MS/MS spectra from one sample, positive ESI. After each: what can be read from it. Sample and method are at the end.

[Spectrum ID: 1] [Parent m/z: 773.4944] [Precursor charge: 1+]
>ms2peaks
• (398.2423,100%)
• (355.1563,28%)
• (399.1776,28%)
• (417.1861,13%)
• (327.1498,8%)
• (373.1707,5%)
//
[2M+Na]+ of C21H33N3O3; best candidate, uncertain: CC(C)(C)C(=O)Nc1cc(NC(=O)C(C)(C)C)cc(NC(=O)C(C)(C)C)c1. Another ion of the same compound would help confirm this. It comes off at 749 s. Collision energy 32.
Annotated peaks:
  m/z 327.1498 C22H19N2O+
  m/z 355.1563 C22H19N4O+
  m/z 373.1707 C27H21N2+
  m/z 398.2423 C21H33N3NaO3+

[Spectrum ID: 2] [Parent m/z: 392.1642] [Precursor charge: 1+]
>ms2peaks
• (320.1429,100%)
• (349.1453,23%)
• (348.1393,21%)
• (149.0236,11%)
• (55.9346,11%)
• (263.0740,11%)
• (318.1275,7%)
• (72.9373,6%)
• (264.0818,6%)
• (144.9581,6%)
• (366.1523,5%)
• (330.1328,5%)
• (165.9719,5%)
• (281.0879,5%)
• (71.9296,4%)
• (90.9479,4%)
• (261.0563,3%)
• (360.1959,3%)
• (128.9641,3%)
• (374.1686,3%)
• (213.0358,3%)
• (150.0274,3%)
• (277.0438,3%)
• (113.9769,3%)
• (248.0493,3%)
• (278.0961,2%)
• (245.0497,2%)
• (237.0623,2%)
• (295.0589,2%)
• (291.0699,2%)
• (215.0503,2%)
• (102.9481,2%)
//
Ranked ion formulas (unconfirmed): C19H26N3O4S+ 0.40. It comes off at 750 s. Collision energy 32.

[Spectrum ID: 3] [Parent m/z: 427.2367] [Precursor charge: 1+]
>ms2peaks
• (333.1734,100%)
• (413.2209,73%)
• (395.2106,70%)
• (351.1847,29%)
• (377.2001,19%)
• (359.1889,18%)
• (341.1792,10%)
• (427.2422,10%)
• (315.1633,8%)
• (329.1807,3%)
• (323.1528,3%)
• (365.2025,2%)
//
Ranked ion formulas (unconfirmed): C19H41O6P2+ 0.68. The first would be C19H40O6P2 as [M+H]+. Under C19H41O6P2+: peaks explained: 413.2209 C18H39O6P2+, 395.2106 C18H37O5P2+, 377.2001 C18H35O4P2+, 359.1889 C18H33O3P2+, 351.1847 C16H33O4P2+, 333.1734 C16H31O3P2+. Mass differences fit CH4O to 395.2106. It comes off at 748 s. Collision energy 32.

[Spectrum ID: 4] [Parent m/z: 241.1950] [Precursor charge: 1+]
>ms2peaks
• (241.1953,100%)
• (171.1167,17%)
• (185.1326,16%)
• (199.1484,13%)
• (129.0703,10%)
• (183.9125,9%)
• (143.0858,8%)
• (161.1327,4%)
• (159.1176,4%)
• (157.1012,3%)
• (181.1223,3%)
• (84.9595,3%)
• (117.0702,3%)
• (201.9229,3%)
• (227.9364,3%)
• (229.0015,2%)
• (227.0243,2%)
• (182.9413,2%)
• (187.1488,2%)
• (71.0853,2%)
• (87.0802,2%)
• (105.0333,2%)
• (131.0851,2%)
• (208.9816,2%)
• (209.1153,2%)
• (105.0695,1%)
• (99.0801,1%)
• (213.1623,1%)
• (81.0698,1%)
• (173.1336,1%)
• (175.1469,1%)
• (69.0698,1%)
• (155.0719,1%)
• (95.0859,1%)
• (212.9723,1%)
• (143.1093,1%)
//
Ion formula probably C18H25+. It comes off at 750 s. Collision energy 32.
Annotated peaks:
  m/z 69.0698 C5H9+
  m/z 71.0853 C5H11+
  m/z 81.0698 C6H9+
  m/z 95.0859 C7H11+
  m/z 105.0695 C8H9+
  m/z 117.0702 C9H9+
  m/z 129.0703 C10H9+
  m/z 131.0851 C10H11+
  m/z 143.0858 C11H11+
  m/z 157.1012 C12H13+
  m/z 159.1176 C12H15+
  m/z 161.1327 C12H17+
  m/z 171.1167 C13H15+
  m/z 173.1336 C13H17+
  m/z 185.1326 C14H17+
  m/z 187.1488 C14H19+
  m/z 199.1484 C15H19+
  m/z 241.1953 C18H25+ precursor

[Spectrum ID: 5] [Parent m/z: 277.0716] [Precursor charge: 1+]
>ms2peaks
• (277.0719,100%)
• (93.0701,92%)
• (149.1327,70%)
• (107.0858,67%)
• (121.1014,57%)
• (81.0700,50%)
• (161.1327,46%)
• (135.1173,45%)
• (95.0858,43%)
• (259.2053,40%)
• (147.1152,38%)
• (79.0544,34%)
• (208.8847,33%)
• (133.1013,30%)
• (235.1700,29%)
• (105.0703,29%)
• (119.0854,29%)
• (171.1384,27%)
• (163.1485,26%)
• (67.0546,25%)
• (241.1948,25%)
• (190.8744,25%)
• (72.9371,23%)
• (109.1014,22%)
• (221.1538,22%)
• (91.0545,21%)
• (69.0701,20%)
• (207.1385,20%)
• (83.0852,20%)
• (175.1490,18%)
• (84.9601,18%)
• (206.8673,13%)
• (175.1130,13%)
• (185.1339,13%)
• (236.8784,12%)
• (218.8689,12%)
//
Likely inorganic or metal-containing ion. This scan alone may not settle the call. The spectrum may be mixed. It comes off at 751 s. Collision energy 32.

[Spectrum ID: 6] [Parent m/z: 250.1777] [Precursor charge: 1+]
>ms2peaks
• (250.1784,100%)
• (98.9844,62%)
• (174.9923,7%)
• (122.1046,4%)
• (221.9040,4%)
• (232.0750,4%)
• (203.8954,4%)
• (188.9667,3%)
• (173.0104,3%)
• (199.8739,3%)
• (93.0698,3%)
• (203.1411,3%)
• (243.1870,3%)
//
Composition C13H25NNaO2+; not identified further. Another ion of the same compound would help confirm this. The spectrum may be mixed. It comes off at 749 s. Collision energy 32.

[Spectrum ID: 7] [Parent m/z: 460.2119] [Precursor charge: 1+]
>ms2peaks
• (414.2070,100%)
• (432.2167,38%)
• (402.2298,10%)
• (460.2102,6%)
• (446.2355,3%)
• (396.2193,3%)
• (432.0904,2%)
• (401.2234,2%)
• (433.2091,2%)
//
Ranked ion formulas (unconfirmed): C28H30NO5+ 0.90. The first would be C28H29NO5 as [M+H]+. Under C28H30NO5+: peaks explained: 432.2167 C27H30NO4+, 414.2070 C27H28NO3+. Mass differences fit CO to 432.2167, CH2O2 to 414.2070. It comes off at 748 s. Collision energy 32.

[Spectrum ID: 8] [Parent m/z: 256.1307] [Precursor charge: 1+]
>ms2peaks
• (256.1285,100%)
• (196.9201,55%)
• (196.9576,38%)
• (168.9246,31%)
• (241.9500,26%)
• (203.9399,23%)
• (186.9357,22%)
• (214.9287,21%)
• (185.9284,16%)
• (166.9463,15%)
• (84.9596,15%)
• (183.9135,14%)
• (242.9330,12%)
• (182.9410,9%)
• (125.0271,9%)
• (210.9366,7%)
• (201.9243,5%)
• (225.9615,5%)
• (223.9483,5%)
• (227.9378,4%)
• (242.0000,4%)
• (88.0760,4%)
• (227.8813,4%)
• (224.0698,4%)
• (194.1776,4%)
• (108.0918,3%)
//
Likely inorganic or metal-containing ion. It comes off at 751 s. Collision energy 32.

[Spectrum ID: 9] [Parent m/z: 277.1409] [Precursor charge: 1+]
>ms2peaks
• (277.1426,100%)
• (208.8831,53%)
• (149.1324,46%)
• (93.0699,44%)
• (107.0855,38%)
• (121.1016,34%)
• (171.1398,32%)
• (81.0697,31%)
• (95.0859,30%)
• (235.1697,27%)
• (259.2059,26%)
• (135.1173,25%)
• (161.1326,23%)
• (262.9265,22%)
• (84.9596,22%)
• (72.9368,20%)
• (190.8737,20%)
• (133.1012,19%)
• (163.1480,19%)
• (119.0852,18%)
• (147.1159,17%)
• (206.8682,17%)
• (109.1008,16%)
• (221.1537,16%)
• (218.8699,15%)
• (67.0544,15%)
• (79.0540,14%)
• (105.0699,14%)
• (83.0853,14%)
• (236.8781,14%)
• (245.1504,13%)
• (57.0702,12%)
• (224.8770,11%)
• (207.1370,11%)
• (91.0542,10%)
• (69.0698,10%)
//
Ion C14H22NaO4+, likely [M+Na]+ of C14H22O4; structure open. This scan alone may not settle the call. The spectrum may be mixed. It comes off at 751 s. Collision energy 32.
Annotated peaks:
  m/z 57.0702 C4H9+
  m/z 67.0544 C5H7+
  m/z 69.0698 C5H9+
  m/z 79.0540 C6H7+
  m/z 81.0697 C6H9+
  m/z 83.0853 C6H11+
  m/z 91.0542 C7H7+
  m/z 93.0699 C7H9+
  m/z 95.0859 C7H11+
  m/z 105.0699 C8H9+
  m/z 107.0855 C8H11+
  m/z 109.1008 C8H13+
  m/z 119.0852 C9H11+
  m/z 121.1016 C9H13+
  m/z 133.1012 C10H13+
  m/z 135.1173 C10H15+
  m/z 149.1324 C11H17+
  m/z 161.1326 C12H17+
  m/z 163.1480 C12H19+
  m/z 277.1426 C14H22NaO4+ precursor

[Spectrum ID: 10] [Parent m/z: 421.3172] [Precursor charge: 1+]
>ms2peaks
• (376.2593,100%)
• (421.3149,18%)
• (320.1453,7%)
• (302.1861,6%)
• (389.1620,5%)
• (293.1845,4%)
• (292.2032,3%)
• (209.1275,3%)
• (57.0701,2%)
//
Ranked ion formulas (unconfirmed): C23H41N4O3+ 0.38. Mass differences fit C2H7N to 376.2593. It comes off at 747 s. Collision energy 32.

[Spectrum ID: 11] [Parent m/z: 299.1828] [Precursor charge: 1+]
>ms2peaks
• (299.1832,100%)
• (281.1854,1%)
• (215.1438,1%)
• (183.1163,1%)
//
Ion formula probably C20H25O2+. What was isolated is the M+2 isotope of that ion. It comes off at 750 s. Collision energy 32.

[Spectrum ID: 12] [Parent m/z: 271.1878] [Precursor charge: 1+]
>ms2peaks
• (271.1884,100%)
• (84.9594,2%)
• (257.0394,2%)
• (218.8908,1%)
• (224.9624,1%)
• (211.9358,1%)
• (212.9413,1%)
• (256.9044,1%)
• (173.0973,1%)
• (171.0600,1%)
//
Ion formula probably C19H25O+. What was isolated is the M+2 isotope of that ion. It comes off at 750 s. Collision energy 32.

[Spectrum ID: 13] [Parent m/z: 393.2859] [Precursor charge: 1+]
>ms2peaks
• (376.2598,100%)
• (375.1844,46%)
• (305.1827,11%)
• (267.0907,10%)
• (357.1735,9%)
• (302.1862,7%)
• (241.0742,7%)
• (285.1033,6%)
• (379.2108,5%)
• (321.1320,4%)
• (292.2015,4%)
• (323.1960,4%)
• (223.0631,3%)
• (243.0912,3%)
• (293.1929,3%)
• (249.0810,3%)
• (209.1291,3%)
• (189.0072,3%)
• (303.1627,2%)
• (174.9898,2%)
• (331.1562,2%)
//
[M+NH4]+ of C21H33N3O3; best candidate, uncertain: CC(C)(C)C(=O)Nc1cc(NC(=O)C(C)(C)C)cc(NC(=O)C(C)(C)C)c1. This scan alone may not settle the call. The spectrum may be mixed. It comes off at 747 s. Collision energy 32.
Candidates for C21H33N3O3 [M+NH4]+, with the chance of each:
  CC(C)(C)C(=O)Nc1cc(NC(=O)C(C)(C)C)cc(NC(=O)C(C)(C)C)c1 (0.61)
  N-[3,5-bis(2-methylbutanoylamino)phenyl]-2-methylbutanamide, CCC(C)C(=O)Nc1cc(NC(=O)C(C)CC)cc(NC(=O)C(C)CC)c1 (0.04)
  something else (0.35)
Annotated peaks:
  m/z 376.2598 C21H34N3O3+

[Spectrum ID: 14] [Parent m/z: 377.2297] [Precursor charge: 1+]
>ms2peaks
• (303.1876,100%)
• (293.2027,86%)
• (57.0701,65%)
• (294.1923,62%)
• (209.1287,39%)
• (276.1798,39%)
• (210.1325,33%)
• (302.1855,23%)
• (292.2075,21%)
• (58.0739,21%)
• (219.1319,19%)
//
Composition C20H34NaO5+; not identified further. This scan alone may not settle the call. It comes off at 748 s. Collision energy 32.

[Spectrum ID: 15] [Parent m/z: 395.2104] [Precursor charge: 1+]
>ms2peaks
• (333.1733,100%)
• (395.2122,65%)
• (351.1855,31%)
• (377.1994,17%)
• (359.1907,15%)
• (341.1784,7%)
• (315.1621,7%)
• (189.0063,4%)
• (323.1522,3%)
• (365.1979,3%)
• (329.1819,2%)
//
Mass differences fit H2O to 377.1994, 2 H2O to 359.1907. It comes off at 750 s. Collision energy 32.

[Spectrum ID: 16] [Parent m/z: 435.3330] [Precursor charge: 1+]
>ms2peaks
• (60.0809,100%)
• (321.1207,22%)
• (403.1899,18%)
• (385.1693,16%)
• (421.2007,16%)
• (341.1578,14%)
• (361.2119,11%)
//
Ranked ion formulas (unconfirmed): C24H43N4O3+ 0.11. By mass alone: 60.0809 C3H10N+. It comes off at 749 s. Collision energy 32.

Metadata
Organism or sample type: Homo sapiens
Mass spectrometer: Thermo Q Exactive HF-X Orbitrap
Birth outcome: Live birth
Clinical group: normal semen quality
Material: seminal plasma
Sample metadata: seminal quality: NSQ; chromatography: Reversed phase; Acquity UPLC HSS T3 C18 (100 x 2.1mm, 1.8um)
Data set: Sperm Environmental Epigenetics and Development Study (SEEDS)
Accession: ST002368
